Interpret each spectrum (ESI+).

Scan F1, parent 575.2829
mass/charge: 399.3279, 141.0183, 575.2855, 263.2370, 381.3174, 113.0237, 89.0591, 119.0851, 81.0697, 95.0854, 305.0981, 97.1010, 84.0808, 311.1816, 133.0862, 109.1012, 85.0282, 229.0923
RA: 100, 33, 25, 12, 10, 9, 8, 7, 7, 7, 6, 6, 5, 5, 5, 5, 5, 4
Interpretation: Tentative composition C29H44NaO10+. RT = 592 s

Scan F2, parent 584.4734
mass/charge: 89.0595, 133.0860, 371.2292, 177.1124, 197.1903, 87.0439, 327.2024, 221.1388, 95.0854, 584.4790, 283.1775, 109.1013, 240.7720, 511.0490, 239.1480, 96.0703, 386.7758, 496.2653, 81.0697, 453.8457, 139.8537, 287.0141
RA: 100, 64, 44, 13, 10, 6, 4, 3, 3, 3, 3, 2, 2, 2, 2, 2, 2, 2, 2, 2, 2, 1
label: C4H9O2+, C6H13O3+, C16H35O9+, C8H17O4+, C13H25O+, C4H7O2+, C14H31O8+, -, -, C30H66NO9+ precursor, -, -, -, -, -, -, -, -, -, -, -, -
Interpretation: Tentatively CCCCCCCCCCCCCCOCCOCCOCCOCCOCCOCCOCCOCCO or a related isomer (C30H62O9, [M+NH4]+). Confidence 0.59. RT = 593 s.
Possible structures for C30H62O9 [M+NH4]+ (probability): 59% CCCCCCCCCCCCCCOCCOCCOCCOCCOCCOCCOCCOCCO; 41% none of these

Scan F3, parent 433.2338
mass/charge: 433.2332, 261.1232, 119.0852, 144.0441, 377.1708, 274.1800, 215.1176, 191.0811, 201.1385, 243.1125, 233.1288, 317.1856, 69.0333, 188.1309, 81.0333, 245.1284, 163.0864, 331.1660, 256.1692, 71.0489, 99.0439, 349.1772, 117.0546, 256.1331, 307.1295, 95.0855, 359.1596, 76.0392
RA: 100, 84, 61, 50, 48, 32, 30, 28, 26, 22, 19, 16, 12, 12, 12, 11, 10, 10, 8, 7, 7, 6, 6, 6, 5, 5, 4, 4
label: C23H33N2O6+ precursor, C14H17N2O3+, C9H11+, C9H6NO+, C19H25N2O6+ loss of C4H8, C17H24NO2+, C13H15N2O+, C10H11N2O2+, C13H17N2+, C14H15N2O2+, C13H17N2O2+, C18H25N2O3+, C4H5O+, C12H16N2+•, C5H5O+, C14H17N2O2+, C9H11N2O+, C18H23N2O4+, C17H22NO+, C4H7O+, C5H7O2+, C18H25N2O5+ loss of C5H8O, C5H9O3+, C16H18NO2+, C15H19N2O5+, C7H11+, C19H23N2O5+ loss of C4H10O, C2H6NO2+
Interpretation: Tentative composition C23H33N2O6+. Confidence 0.79. RT = 594 s

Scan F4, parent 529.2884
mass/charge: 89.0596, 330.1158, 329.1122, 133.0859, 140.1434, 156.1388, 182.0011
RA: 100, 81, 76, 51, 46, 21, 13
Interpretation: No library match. Formula: undetermined. Fragments with one fitting formula: 156.1388 C9H18NO+, 140.1434 C9H18N+, 133.0859 C6H13O3+, 89.0596 C4H9O2+. Often a marker: 133.0859 (polyethylene glycol unit), 89.0596 (polyethylene glycol unit); isomers are possible. RT = 594 s

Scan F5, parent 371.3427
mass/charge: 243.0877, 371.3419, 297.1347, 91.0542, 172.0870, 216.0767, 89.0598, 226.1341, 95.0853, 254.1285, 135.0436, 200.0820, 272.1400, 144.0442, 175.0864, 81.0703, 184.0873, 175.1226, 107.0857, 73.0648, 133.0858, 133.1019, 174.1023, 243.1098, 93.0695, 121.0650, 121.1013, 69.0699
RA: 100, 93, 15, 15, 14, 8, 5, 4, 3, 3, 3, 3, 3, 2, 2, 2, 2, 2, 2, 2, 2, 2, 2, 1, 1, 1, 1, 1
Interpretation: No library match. Formula: undetermined. Fragments with one fitting formula: 91.0542 C7H7+, 89.0598 C4H9O2+. RT = 595 s

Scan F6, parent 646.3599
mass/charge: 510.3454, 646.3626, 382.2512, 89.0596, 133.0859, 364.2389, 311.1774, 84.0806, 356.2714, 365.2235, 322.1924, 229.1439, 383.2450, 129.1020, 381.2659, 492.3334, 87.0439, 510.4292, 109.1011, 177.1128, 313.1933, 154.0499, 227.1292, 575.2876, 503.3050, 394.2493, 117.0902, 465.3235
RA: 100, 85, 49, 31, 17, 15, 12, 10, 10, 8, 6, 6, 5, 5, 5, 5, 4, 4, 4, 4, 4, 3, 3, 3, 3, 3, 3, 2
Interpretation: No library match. Formula: undetermined. Fragments with one fitting formula: 133.0859 C6H13O3+, 89.0596 C4H9O2+, 84.0806 C5H10N+. Often a marker: 133.0859 (polyethylene glycol unit), 89.0596 (polyethylene glycol unit); isomers are possible. RT = 595 s

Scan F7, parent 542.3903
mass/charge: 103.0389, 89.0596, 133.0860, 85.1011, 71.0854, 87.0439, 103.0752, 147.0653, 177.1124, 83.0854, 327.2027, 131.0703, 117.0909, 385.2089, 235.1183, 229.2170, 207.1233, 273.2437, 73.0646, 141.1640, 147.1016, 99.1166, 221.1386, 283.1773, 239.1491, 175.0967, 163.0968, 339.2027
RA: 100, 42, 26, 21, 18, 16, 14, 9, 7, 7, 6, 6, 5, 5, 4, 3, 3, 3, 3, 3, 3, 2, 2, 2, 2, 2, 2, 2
label: C4H7O3+, C4H9O2+, C6H13O3+, C6H13+, C5H11+, C4H7O2+, C5H11O2+, C6H11O4+, C8H17O4+, C6H11+, C14H31O8+, C6H11O3+, C6H13O2+, -, -, -, -, -, -, -, -, -, -, -, -, -, -, -
Interpretation: Tentatively CCCCCCCCCCOCCOCCOCCOCCOCCOCCOCCOCC(=O)O or a related isomer (C26H52O10, [M+NH4]+). Confidence 0.68. RT = 596 s.
Possible structures for C26H52O10 [M+NH4]+ (probability): 68% CCCCCCCCCCOCCOCCOCCOCCOCCOCCOCCOCC(=O)O; 32% none of these

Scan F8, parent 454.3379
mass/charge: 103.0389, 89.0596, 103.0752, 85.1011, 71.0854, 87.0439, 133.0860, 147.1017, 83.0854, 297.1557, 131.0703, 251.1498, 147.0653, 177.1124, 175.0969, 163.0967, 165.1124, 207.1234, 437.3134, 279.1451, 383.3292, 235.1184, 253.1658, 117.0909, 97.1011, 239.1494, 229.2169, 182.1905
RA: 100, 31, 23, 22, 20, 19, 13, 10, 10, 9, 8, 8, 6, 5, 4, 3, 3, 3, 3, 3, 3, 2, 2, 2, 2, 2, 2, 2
label: C4H7O3+, C4H9O2+, C5H11O2+, C6H13+, C5H11+, C4H7O2+, C6H13O3+, C7H15O3+, C6H11+, C12H25O8+, C6H11O3+, C11H23O6+, C6H11O4+, C8H17O4+, C8H15O4+, -, -, -, -, -, -, -, -, -, -, -, -, -
Interpretation: Tentatively CCCCCCCCCCOCCOCCOCCOCCOCCOCC(=O)O or a related isomer (C22H44O8, [M+NH4]+). Confidence 0.55. RT = 597 s.
Possible structures for C22H44O8 [M+NH4]+ (probability): 55% CCCCCCCCCCOCCOCCOCCOCCOCCOCC(=O)O; 45% none of these

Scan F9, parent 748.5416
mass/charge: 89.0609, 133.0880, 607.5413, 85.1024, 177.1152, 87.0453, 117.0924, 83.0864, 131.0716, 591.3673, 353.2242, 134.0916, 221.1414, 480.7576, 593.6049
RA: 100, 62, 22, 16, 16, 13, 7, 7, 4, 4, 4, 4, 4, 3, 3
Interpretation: Tentative composition C36H78NO14+. RT = 597 s

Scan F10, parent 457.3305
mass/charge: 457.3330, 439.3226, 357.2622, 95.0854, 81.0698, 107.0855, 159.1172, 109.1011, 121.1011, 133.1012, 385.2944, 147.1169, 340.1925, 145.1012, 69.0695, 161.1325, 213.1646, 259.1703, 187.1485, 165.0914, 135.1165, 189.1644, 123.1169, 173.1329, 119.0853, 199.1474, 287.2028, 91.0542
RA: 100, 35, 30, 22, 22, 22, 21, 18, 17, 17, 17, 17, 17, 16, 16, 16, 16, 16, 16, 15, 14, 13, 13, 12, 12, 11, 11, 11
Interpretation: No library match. Formula: undetermined. Fragments with one fitting formula: 173.1329 C13H17+, 165.0914 C10H13O2+, 161.1325 C12H17+, 159.1172 C12H15+, 147.1169 C11H15+, 145.1012 C11H13+, 135.1165 C10H15+, 133.1012 C10H13+, 123.1169 C9H15+, 121.1011 C9H13+, 119.0853 C9H11+, 109.1011 C8H13+, 107.0855 C8H11+, 95.0854 C7H11+, 91.0542 C7H7+, 81.0698 C6H9+, 69.0695 C5H9+. Often a marker: 91.0542 (benzyl or tropylium); isomers are possible. RT = 597 s

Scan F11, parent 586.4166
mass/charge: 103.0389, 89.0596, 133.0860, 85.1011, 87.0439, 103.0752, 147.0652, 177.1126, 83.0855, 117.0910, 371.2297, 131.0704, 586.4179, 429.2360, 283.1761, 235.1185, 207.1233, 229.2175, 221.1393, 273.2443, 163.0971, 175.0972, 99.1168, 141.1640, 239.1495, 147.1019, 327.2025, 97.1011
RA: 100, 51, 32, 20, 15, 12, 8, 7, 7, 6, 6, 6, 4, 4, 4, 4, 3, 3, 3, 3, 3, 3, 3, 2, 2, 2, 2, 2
label: C4H7O3+, C4H9O2+, C6H13O3+, C6H13+, C4H7O2+, C5H11O2+, C6H11O4+, C8H17O4+, C6H11+, C6H13O2+, -, C6H11O3+, C28H60NO11+ precursor, -, -, -, -, -, -, -, -, -, -, -, -, -, -, -
Interpretation: Tentatively CCCCCCCCCCOCCOCCOCCOCCOCCOCCOCCOCCOCC(=O)O or a related isomer (C28H56O11, [M+NH4]+). Confidence 0.60. RT = 598 s.
Possible structures for C28H56O11 [M+NH4]+ (probability): 60% CCCCCCCCCCOCCOCCOCCOCCOCCOCCOCCOCCOCC(=O)O; 40% none of these

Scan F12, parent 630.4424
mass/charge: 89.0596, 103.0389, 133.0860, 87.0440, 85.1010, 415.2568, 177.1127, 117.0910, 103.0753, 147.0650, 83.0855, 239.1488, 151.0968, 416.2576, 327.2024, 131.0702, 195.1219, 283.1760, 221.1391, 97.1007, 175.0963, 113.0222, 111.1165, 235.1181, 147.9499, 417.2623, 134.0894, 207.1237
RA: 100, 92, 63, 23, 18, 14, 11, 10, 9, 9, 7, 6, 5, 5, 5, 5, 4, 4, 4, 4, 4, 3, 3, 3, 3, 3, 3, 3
label: C4H9O2+, C4H7O3+, C6H13O3+, C4H7O2+, C6H13+, -, C8H17O4+, C6H13O2+, C5H11O2+, C6H11O4+, C6H11+, C10H23O6+, C6H15O4+, -, C14H31O8+, C6H11O3+, C8H19O5+, C12H27O7+, C10H21O5+, -, -, -, -, -, -, -, -, -
Interpretation: Tentatively CCCCCCCCCCOCCOCCOCCOCCOCCOCCOCCOCCOCCOCC(=O)O or a related isomer (C30H60O12, [M+NH4]+). Likely class: Carboxylic acids and derivatives. Confidence 0.52. RT = 599 s.
Possible structures for C30H60O12 [M+NH4]+ (probability): 39% CCCCCCCCCCOCCOCCOCCOCCOCCOCCOCCOCCOCCOCC(=O)O; 61% none of these

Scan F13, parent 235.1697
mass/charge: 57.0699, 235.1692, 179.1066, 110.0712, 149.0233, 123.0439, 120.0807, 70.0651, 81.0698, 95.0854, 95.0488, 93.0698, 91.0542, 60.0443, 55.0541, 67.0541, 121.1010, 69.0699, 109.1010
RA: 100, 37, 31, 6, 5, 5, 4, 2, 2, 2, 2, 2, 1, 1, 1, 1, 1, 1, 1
label: C4H9+, C15H23O2+ precursor, C11H15O2+ loss of C4H8, -, -, C7H7O2+, -, -, -, -, -, -, -, -, -, -, -, -, -
Interpretation: Tentatively 3,5-Ditert-butyl-4-hydroxybenzaldehyde, CC(C)(C)c1cc(C=O)cc(C(C)(C)C)c1O (C15H22O2, [M+H]+). Confidence 0.54. RT = 599 s.
Possible structures for C15H22O2 [M+H]+ (probability): 54% 3,5-Ditert-butyl-4-hydroxybenzaldehyde, CC(C)(C)c1cc(C=O)cc(C(C)(C)C)c1O; 6% 3,5-Di-tert-butylsalicylaldehyde, CC(C)(C)c1cc(C=O)c(O)c(C(C)(C)C)c1; 40% none of these

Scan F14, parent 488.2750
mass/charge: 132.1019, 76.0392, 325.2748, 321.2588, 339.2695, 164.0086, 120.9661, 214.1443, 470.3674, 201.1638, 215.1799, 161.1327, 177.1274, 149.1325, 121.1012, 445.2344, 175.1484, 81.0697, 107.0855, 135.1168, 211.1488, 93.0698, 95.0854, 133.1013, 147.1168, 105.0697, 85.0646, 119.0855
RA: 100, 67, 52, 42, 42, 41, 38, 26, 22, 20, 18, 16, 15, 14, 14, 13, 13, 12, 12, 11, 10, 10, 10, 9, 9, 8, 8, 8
label: C6H14NO2+, C2H6NO2+, C20H37O3+, -, -, C2H8NNaO4P+, -, C11H20NO3+, -, C15H21+, C16H23+, C12H17+, C12H17O+, C11H17+, C9H13+, C20H39NaO7P+ loss of C2H5N, C13H19+, C6H9+, C8H11+, C10H15+, C16H19+, C7H9+, C7H11+, C10H13+, C11H15+, C8H9+, C5H9O+, C9H11+
Interpretation: C22H44NNaO7P+; most likely C22H44NO7P as [M+Na]+. No structure assigned. Likely class: Glycerophospholipids. A better scan would help confirm this. Confidence 0.89. RT = 599 s

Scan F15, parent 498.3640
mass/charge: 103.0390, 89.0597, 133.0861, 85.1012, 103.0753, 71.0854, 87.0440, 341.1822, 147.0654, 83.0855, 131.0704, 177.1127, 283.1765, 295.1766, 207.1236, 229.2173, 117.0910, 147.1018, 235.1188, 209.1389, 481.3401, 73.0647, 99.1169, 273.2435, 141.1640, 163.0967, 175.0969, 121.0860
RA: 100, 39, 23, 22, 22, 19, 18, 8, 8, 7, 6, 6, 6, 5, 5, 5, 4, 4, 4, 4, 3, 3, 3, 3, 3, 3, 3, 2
label: C4H7O3+, C4H9O2+, C6H13O3+, C6H13+, C5H11O2+, C5H11+, C4H7O2+, C14H29O9+, C6H11O4+, C6H11+, C6H11O3+, C8H17O4+, -, -, C9H19O5+, C14H29O2+, C6H13O2+, C7H15O3+, -, -, -, -, -, -, -, -, -, -
Interpretation: Likely CCCCCCCCCCOCCOCCOCCOCCOCCOCCOCC(=O)O or a close isomer (C24H48O9, [M+NH4]+). Confidence 0.70. RT = 599 s.
Possible structures for C24H48O9 [M+NH4]+ (probability): 70% CCCCCCCCCCOCCOCCOCCOCCOCCOCCOCC(=O)O; 30% none of these

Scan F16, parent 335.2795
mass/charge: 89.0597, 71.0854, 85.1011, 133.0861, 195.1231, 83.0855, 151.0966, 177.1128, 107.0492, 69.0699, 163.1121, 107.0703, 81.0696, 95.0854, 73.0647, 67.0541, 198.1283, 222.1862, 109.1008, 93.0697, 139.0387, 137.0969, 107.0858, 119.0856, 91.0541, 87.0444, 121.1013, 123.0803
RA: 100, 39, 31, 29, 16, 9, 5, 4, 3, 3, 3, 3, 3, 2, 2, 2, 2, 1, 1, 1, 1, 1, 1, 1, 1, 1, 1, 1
label: -, C5H11+, C6H13+, -, C8H19O5+, C6H11+, C6H15O4+, -, -, -, -, -, -, -, -, -, -, -, -, -, -, -, -, -, -, -, -, -
Interpretation: Tentatively 2-[2-[2-(2-decoxyethoxy)ethoxy]ethoxy]ethanol, CCCCCCCCCCOCCOCCOCCOCCO or a related isomer (C18H38O5, [M+H]+). Confidence 0.68. RT = 599 s.
Possible structures for C18H38O5 [M+H]+ (probability): 68% 2-[2-[2-(2-decoxyethoxy)ethoxy]ethoxy]ethanol, CCCCCCCCCCOCCOCCOCCOCCO; 32% none of these

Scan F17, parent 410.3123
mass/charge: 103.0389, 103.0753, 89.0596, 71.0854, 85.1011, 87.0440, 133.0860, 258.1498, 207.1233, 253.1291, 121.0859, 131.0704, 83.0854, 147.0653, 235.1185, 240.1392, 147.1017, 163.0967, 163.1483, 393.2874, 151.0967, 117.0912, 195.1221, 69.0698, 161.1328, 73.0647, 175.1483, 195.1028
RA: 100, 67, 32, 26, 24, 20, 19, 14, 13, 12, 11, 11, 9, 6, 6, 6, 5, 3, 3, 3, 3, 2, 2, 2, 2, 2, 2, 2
label: C4H7O3+, C5H11O2+, C4H9O2+, C5H11+, C6H13+, C4H7O2+, C6H13O3+, -, C9H19O5+, C10H21O7+, C5H13O3+, C6H11O3+, C6H11+, C6H11O4+, -, -, C7H15O3+, -, -, -, -, -, -, -, -, -, -, -
Interpretation: Tentatively 2-[2-[2-[2-(2-decoxyethoxy)ethoxy]ethoxy]ethoxy]acetic acid, CCCCCCCCCCOCCOCCOCCOCCOCC(=O)O or a related isomer (C20H40O7, [M+NH4]+). Confidence 0.56. RT = 600 s.
Possible structures for C20H40O7 [M+NH4]+ (probability): 56% 2-[2-[2-[2-(2-decoxyethoxy)ethoxy]ethoxy]ethoxy]acetic acid, CCCCCCCCCCOCCOCCOCCOCCOCC(=O)O; 44% none of these

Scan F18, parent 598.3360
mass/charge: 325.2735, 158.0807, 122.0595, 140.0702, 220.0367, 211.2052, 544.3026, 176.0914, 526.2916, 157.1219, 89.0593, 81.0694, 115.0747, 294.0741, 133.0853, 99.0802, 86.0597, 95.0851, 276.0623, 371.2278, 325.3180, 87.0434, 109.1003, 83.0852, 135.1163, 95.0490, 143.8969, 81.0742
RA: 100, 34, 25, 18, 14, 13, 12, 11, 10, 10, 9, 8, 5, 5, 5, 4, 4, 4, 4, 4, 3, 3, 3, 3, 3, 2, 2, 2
label: C20H37O3+, C7H12NO3+, C7H8NO+, C7H10NO2+, C7H11NO5P+, C14H27O+, C27H47NO8P+ loss of 3 H2O, C7H14NO4+, C27H45NO7P+ loss of H8O4, C9H17O2+, C4H9O2+, C6H9+, C6H11O2+, C10H17NO7P+, C6H13O3+, C6H11O+, C4H8NO+, -, -, -, -, -, -, -, -, -, -, -
Interpretation: Tentative composition C27H53NO11P+. This ion alone may not settle the call. Confidence 0.60. RT = 602 s

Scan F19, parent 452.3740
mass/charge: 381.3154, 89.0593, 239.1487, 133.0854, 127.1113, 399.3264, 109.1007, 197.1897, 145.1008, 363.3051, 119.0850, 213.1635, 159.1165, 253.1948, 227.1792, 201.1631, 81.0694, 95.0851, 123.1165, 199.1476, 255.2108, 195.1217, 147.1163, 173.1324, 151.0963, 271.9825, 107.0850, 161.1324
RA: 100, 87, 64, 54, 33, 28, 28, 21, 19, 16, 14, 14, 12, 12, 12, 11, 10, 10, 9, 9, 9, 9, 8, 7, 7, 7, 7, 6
label: C27H41O+ loss of H9NO3, -, -, -, C8H15O+, C27H43O2+ loss of 2 H2O + NH3, C8H13+, C13H25O+, C11H13+, C27H39+ loss of H11NO4, C9H11+, C16H21+, C12H15+, -, C17H23+, C15H21+, C6H9+, C7H11+, C9H15+, C15H19+, -, -, C11H15+, C13H17+, C6H15O4+, -, C8H11+, C12H17+
Interpretation: C27H50NO4+; most likely C27H46O4 as [M+NH4]+. No structure assigned. Confidence 0.77. RT = 605 s

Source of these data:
Species: Burkholderia
MS platform: Orbitrap ID-X
Preparation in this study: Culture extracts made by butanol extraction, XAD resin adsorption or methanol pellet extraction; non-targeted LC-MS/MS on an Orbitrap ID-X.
Medium: 2S4G
Extract: butanol
Method: Orbitrap ID-X LC-MS/MS
Project: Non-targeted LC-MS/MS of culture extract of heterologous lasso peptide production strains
